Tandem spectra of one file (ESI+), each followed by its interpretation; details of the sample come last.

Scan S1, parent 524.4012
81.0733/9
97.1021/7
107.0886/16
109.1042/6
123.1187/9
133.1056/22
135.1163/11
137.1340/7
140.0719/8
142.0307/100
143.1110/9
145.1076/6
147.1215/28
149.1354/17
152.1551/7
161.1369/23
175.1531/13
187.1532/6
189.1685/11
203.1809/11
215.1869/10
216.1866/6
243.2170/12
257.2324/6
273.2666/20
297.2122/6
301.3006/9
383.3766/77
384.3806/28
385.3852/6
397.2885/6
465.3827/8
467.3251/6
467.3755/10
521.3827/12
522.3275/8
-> By mass alone: 145.1076 C5H13N4O+, 137.1340 C10H17+, 123.1187 C9H15+, 97.1021 C7H13+. RT 8.3 min.

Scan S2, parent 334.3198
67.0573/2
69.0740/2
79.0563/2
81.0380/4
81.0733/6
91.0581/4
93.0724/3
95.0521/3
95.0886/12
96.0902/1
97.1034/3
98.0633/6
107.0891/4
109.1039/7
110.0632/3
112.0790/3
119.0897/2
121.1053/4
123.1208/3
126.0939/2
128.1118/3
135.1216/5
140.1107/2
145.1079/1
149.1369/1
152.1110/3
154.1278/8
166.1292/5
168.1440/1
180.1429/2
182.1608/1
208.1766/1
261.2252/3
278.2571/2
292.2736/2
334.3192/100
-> Mass differences fit C3H6 to 292.2736, C4H8 to 278.2571. RT 8.4 min.

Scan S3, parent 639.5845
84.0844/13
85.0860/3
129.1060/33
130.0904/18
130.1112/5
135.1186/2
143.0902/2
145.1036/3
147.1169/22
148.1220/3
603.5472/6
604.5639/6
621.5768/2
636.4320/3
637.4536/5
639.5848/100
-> Likely formula C37H74N4O4 ([M+H]+, ion C37H75N4O4+). RT 8.3 min.

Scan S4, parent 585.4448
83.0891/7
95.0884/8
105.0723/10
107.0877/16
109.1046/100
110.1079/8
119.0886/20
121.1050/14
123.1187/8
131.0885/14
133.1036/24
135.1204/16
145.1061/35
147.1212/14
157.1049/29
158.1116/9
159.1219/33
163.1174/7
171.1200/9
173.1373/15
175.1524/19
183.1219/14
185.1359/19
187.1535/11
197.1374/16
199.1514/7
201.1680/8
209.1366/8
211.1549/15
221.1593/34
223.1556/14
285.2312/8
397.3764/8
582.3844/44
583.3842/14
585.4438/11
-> By mass alone: 123.1187 C9H15+. RT 8.6 min.

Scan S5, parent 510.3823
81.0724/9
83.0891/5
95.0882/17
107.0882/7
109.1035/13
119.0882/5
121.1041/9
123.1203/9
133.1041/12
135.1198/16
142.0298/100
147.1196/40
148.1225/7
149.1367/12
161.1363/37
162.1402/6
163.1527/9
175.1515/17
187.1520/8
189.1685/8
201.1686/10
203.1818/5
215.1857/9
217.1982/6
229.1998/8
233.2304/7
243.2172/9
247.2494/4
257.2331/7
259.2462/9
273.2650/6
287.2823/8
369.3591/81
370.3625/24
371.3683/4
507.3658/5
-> Tentative formulas, best first: C26H56NO6S+ (65% of fragment height). RT 7.9 min.

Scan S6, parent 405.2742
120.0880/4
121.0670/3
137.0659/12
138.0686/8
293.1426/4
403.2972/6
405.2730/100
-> Tentative composition C23H37N2O4+. This scan alone may not settle the call. RT 8.2 min.

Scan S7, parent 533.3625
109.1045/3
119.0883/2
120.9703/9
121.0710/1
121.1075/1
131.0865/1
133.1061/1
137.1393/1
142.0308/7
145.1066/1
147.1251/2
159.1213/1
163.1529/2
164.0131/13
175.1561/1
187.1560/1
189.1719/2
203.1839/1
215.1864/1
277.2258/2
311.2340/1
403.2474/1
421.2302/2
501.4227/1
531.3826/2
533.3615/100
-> By mass alone: 147.1251 C5H15N4O+, 131.0865 C10H11+. RT 8.1 min.

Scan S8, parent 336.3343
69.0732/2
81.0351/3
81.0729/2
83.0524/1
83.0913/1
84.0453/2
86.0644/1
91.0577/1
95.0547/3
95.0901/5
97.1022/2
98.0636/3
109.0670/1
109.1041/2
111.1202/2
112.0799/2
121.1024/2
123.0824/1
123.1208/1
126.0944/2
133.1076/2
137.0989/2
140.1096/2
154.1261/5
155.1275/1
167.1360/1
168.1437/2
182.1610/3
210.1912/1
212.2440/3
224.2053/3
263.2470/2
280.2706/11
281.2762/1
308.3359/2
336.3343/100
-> Mass differences fit C4H8 to 280.2706. By mass alone: 123.0824 C8H11O+, 121.1024 C9H13+, 97.1022 C7H13+, 84.0453 C4H6NO+, 81.0351 C5H5O+. Commonly read as 84.0453 (glutamate or glutamine fragment), though other structures fit. RT 8.9 min.

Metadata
Organism: Homo sapiens
Acquired on: maXis
Preparation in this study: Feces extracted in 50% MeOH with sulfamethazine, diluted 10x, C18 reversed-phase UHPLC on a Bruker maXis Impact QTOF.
Treatment: with buffer
Method: C18 RP-UHPLC, Bruker maXis Impact
Material: feces
Clinical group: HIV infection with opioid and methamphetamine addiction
Extract: 50% methanol
Study: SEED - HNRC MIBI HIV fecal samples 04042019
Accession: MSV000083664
